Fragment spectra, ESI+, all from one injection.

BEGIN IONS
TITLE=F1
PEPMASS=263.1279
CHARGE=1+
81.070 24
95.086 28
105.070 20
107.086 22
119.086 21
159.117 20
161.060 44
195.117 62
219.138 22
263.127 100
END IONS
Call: Ion formula C15H19O4+; adduct and structure open. (p = 1.00). Eluted at 5.1 min.
Peak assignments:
- 263.127: precursor
- 219.138: C14H19O2+
- 161.060: C10H9O2+
- 119.086: C9H11+
- 107.086: C8H11+
- 105.070: C8H9+
- 95.086: C7H11+
- 81.070: C6H9+

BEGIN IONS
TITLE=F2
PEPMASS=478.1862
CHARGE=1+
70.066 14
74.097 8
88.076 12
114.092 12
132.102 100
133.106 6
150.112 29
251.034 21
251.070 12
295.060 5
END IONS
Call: C27H28NO7+; most likely C27H27NO7 as [M+H]+. No structure assigned. (p = 0.90). Eluted at 5.2 min.
Peak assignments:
- 295.060: C17H11O5+
- 251.070: C16H11O3+
- 150.112: C6H16NO3+
- 132.102: C6H14NO2+
- 114.092: C6H12NO+
- 88.076: C4H10NO+
- 74.097: C4H12N+
- 70.066: C4H8N+

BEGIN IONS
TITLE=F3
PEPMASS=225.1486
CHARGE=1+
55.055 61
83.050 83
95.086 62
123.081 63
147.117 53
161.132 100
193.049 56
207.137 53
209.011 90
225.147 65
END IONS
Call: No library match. No confident formula. Mass differences fit H2O to 207.137, CH2O2 + H2O to 161.132. Small ions: 161.132 C12H17+, 123.081 C8H11O+, 95.086 C7H11+, 83.050 C5H7O+. Eluted at 5.2 min.

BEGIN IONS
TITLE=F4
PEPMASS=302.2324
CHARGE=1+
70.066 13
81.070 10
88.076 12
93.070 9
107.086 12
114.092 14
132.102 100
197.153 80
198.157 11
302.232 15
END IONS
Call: Tentatively the lipid FA 10:1 ester of triethanolamine (C16H31NO4, [M+H]+). (p = 0.54). Eluted at 5.3 min.
Peak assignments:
- 302.232: precursor
- 197.153: C12H21O2+
- 132.102: C6H14NO2+
- 114.092: C6H12NO+
- 107.086: C8H11+
- 93.070: C7H9+
- 88.076: C4H10NO+
- 81.070: C6H9+
- 70.066: C4H8N+

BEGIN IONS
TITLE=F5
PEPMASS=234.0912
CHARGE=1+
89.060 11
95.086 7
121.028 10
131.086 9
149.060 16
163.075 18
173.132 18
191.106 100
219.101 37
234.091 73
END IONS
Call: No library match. No confident formula. Small ions: 95.086 C7H11+, 89.060 C4H9O2+. Eluted at 5.3 min.

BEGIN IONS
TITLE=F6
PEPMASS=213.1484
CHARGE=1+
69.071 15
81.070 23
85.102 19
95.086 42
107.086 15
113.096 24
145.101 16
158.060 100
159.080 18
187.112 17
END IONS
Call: Ion formula C12H21O3+; adduct and structure open. (p = 0.92). Eluted at 5.3 min.
Peak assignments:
- 113.096: C7H13O+
- 107.086: C8H11+
- 95.086: C7H11+
- 85.102: C6H13+
- 81.070: C6H9+
- 69.071: C5H9+

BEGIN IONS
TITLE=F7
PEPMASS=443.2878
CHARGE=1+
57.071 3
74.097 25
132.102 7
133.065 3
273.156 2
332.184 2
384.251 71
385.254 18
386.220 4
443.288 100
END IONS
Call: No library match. Candidate ion formulas, none certain: C19H44N2O7P+ 0.27. Small ions: 132.102 C6H14NO2+, 74.097 C4H12N+. Eluted at 5.3 min.

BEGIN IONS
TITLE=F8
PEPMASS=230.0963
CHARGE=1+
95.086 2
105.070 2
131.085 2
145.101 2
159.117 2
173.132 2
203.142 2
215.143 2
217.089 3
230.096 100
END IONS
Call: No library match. No confident formula. Small ions: 105.070 C8H9+, 95.086 C7H11+. Eluted at 5.3 min.

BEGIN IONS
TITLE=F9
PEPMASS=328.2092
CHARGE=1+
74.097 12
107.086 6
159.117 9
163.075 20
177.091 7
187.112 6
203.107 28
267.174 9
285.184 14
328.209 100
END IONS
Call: Tentative composition C15H31NNaO5+. This ion alone may not settle the call. (p = 0.76). Eluted at 5.3 min.
Peak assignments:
- 328.209: precursor
- 187.112: C13H15O+
- 177.091: C11H13O2+
- 163.075: C10H11O2+
- 107.086: C8H11+
- 74.097: C4H12N+

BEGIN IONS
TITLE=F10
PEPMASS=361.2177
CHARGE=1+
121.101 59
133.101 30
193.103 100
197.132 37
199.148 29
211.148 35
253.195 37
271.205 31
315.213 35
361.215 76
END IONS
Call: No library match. No confident formula. Mass differences fit CH2O2 to 315.213. Eluted at 5.4 min.

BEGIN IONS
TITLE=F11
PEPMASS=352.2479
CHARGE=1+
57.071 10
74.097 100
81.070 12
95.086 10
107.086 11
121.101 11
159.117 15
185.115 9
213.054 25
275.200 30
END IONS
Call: Tentative composition C20H34NO4+. (p = 0.89). Eluted at 5.4 min.
Peak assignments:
- 275.200: C18H27O2+
- 107.086: C8H11+
- 95.086: C7H11+
- 81.070: C6H9+
- 57.071: C4H9+

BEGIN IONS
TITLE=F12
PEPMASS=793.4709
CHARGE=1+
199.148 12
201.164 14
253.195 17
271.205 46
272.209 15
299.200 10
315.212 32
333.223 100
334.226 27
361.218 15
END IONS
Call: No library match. No confident formula. Eluted at 5.4 min.

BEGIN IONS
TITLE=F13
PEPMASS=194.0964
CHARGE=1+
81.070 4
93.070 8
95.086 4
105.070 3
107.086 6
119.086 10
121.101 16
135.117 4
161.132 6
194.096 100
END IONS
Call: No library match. No confident formula. Small ions: 93.070 C7H9+. Eluted at 5.4 min.

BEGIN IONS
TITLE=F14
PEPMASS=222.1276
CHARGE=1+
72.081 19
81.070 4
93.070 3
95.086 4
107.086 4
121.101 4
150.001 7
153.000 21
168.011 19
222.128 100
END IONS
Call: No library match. No confident formula. Small ions: 107.086 C8H11+, 95.086 C7H11+, 93.070 C7H9+, 81.070 C6H9+, 72.081 C4H10N+. Eluted at 5.4 min.

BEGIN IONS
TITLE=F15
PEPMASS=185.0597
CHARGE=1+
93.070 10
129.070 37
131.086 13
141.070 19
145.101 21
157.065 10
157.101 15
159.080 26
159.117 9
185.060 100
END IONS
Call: Ion formula C12H9O2+; adduct and structure open. Eluted at 5.4 min.

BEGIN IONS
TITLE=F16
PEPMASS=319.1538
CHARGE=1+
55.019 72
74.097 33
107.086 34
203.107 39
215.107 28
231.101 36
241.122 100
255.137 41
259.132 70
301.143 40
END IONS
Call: C18H23O5+; most likely C18H22O5 as [M+H]+. No structure assigned. (p = 0.89). Eluted at 5.4 min.
Peak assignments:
- 241.122: C16H17O2+
- 231.101: C14H15O3+
- 215.107: C14H15O2+
- 203.107: C13H15O2+
- 107.086: C8H11+
- 55.019: C3H3O+

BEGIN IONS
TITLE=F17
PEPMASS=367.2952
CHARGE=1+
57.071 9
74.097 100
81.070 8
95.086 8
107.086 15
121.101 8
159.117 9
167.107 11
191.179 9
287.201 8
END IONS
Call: Tentative composition C21H39N2O3+. This ion alone may not settle the call. (p = 0.57). Eluted at 5.4 min.
Peak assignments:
- 191.179: C14H23+
- 167.107: C10H15O2+
- 107.086: C8H11+
- 95.086: C7H11+
- 81.070: C6H9+
- 74.097: C4H12N+
- 57.071: C4H9+

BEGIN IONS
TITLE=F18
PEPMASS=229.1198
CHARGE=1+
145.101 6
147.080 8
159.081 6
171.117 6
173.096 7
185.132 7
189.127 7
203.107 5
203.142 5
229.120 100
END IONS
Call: Tentative composition C13H18NaO2+. (p = 0.69). Eluted at 5.4 min.
Peak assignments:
- 229.120: precursor
- 189.127: C13H17O+
- 173.096: C12H13O+
- 171.117: C13H15+
- 159.081: C11H11O+
- 147.080: C10H11O+

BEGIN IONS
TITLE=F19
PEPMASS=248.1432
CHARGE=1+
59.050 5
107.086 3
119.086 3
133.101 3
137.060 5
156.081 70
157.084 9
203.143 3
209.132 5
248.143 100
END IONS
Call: Tentative composition C18H18N+. (p = 0.65). Eluted at 5.5 min.
Peak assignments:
- 248.143: precursor
- 209.132: C16H17+
- 156.081: C11H10N+
- 119.086: C9H11+

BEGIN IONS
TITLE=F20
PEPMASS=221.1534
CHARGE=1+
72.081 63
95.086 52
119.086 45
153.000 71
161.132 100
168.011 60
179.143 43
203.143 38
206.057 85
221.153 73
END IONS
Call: C14H21O2+; most likely C14H20O2 as [M+H]+. No structure assigned. (p = 0.84). Eluted at 5.5 min.
Possible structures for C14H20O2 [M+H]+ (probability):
- (4-methyl-8-methylidene-2-adamantyl) acetate, C=C1C2CC3CC1C(OC(C)=O)C(C2)C3C (0.06)
- C=C1CC(OC(C)=O)CCC2=C(C)CCC12 (0.04)
- other (0.90)
Peak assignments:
- 221.153: precursor
- 203.143: C14H19O+
- 179.143: C12H19O+
- 161.132: C12H17+
- 119.086: C9H11+
- 95.086: C7H11+

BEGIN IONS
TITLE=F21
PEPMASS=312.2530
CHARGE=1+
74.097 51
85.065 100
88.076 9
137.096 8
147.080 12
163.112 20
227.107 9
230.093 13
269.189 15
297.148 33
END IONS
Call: Tentative composition C18H34NO3+. (p = 0.84). Eluted at 5.5 min.
Peak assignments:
- 163.112: C11H15O+
- 147.080: C10H11O+
- 137.096: C9H13O+
- 88.076: C4H10NO+
- 85.065: C5H9O+
- 74.097: C4H12N+

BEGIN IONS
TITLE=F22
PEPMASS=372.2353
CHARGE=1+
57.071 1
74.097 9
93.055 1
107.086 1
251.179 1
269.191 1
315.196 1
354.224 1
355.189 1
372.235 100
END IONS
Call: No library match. Candidate ion formulas, none certain: C23H34NOS+ 0.39. Small ions: 107.086 C8H11+, 93.055 C3H9O3+, 74.097 C4H12N+. Eluted at 5.5 min.

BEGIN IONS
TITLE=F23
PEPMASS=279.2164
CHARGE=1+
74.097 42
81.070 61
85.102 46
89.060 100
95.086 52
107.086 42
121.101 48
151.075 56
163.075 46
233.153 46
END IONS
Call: Tentative composition C14H31O5+. (p = 0.62). Eluted at 5.5 min.
Peak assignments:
- 107.086: C8H11+
- 95.086: C7H11+
- 89.060: C4H9O2+
- 85.102: C6H13+
- 81.070: C6H9+

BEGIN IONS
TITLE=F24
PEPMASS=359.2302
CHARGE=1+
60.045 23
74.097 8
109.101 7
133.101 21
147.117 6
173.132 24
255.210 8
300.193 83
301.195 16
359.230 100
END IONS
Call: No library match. No confident formula. Small ions: 173.132 C13H17+, 109.101 C8H13+, 74.097 C4H12N+. Eluted at 5.5 min.

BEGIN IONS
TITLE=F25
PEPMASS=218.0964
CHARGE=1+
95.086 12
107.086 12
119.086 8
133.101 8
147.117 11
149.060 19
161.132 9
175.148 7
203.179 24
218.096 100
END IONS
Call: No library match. No confident formula. Small ions: 107.086 C8H11+, 95.086 C7H11+. Eluted at 5.5 min.

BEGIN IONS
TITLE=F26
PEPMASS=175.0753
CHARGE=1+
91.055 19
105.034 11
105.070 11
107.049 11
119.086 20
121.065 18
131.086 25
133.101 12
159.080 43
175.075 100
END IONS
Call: Ion formula C11H11O2+; adduct and structure open. (p = 1.00). Eluted at 5.5 min.
Peak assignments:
- 175.075: precursor
- 121.065: C8H9O+
- 119.086: C9H11+
- 107.049: C7H7O+
- 105.070: C8H9+
- 105.034: C7H5O+
- 91.055: C7H7+

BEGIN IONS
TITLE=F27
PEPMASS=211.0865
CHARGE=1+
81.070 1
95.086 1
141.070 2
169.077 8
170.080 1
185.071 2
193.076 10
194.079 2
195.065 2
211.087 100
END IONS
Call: Likely 1-acetyl beta carboline, CC(=O)c1nccc2c1[nH]c1ccccc12 (C13H10N2O, [M+H]+). (p = 0.75). Eluted at 5.6 min.
Possible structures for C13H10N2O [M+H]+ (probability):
- 1-acetyl beta carboline, CC(=O)c1nccc2c1[nH]c1ccccc12 (0.75)
- 1-(9H-pyrido[3,4-b]indol-8-yl)ethanone, CC(=O)c1cccc2c1[nH]c1cnccc12 (0.04)
- 1-(9H-pyrido[3,4-b]indol-4-yl)ethanone, CC(=O)c1cncc2[nH]c3ccccc3c12 (0.04)
- other (0.17)
Peak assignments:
- 211.087: precursor
- 193.076: C13H9N2+
- 185.071: C11H9N2O+
- 169.077: C11H9N2+
- 141.070: C11H9+

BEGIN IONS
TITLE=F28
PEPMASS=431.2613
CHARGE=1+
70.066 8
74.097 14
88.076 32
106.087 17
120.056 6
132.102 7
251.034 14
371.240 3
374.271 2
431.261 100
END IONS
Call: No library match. Candidate ion formulas, none certain: C18H35N6O6+ 0.20. Small ions: 132.102 C6H14NO2+, 120.056 C6H6N3+, 106.087 C4H12NO2+, 88.076 C4H10NO+, 74.097 C4H12N+, 70.066 C4H8N+. Possible markers: 70.066 (proline immonium). Eluted at 5.6 min.

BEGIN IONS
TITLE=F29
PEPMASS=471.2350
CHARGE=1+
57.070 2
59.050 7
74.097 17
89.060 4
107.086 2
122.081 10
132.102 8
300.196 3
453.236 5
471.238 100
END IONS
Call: Tentative composition C25H36NaO7+. This ion alone may not settle the call. Eluted at 5.6 min.

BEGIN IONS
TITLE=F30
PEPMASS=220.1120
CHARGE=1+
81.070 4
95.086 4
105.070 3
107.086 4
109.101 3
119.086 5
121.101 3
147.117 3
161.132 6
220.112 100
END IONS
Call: Tentative composition C16H14N+. Eluted at 5.6 min.

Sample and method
Source given for the study: environmental samples
Acquired on: Q Exactive HF
Preparation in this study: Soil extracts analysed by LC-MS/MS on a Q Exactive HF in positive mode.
Sample: material: forest soil; setting: forest; method: positive mode LC-MS/MS, Q Exactive HF
Data set: Tuebingen Forest Soil Meta-Metabolome
Keywords: Soil, Meta-Metabolome
MassIVE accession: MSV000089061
